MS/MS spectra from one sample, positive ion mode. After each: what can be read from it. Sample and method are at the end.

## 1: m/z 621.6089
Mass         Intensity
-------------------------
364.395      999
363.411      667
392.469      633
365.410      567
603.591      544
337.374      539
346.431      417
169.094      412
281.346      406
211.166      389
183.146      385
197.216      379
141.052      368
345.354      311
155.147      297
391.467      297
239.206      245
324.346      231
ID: Not annotated. Eluted at 73.7 min.

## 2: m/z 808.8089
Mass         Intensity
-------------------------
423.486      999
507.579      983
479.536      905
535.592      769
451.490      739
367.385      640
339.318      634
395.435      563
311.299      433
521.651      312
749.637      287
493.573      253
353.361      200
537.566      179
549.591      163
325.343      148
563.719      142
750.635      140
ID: Best ion formula, uncertain: C52H106NO4+. This scan alone may not settle the call. Eluted at 73.9 min.

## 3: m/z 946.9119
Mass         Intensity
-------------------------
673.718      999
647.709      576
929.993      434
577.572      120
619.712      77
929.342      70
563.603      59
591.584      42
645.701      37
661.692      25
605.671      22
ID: Best ion formula, uncertain: C61H120NO5+. This scan alone may not settle the call. Eluted at 74.0 min.

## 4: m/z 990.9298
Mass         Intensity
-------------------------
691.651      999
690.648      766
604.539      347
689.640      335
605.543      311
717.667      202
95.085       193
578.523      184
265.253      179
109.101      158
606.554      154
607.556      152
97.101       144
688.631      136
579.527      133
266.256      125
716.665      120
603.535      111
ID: Best ion formula, uncertain: C63H122NO6+. What was isolated is the M+2 isotope of that ion. Eluted at 73.8 min.

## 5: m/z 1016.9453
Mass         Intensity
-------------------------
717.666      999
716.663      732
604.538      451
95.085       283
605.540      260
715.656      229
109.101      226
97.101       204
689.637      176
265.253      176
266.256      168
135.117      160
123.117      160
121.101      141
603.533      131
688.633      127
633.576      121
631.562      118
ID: Best ion formula, uncertain: C65H124NO6+. What was isolated is the M+2 isotope of that ion. Eluted at 73.8 min.

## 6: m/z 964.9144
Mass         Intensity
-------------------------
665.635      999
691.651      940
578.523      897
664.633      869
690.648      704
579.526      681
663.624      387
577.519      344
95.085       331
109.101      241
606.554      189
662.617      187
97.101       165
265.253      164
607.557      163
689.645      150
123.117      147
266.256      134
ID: Fragments with one fitting formula: 123.117 C9H15+, 109.101 C8H13+, 97.101 C7H13+, 95.085 C7H11+. Eluted at 73.8 min.

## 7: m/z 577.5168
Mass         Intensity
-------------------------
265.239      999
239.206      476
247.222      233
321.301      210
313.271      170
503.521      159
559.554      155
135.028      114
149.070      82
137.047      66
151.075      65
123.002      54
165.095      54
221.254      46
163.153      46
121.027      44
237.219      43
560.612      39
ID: Composition C37H69O4+; not identified further. This scan alone may not settle the call. Eluted at 73.7 min.

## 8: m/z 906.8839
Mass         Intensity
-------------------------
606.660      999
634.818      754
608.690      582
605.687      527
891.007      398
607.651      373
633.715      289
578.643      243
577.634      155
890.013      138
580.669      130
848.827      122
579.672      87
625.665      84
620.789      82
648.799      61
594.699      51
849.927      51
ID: Best ion formula, uncertain: C58H116NO5+. This scan alone may not settle the call. Eluted at 73.9 min.

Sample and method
Source: Homo sapiens
MS platform: LTQ Orbitrap Velos
Treatment: mock infection
Time: 24 hours
Method: lipidomics, positive mode
Material: Calu-3 2B4 cells
Dataset: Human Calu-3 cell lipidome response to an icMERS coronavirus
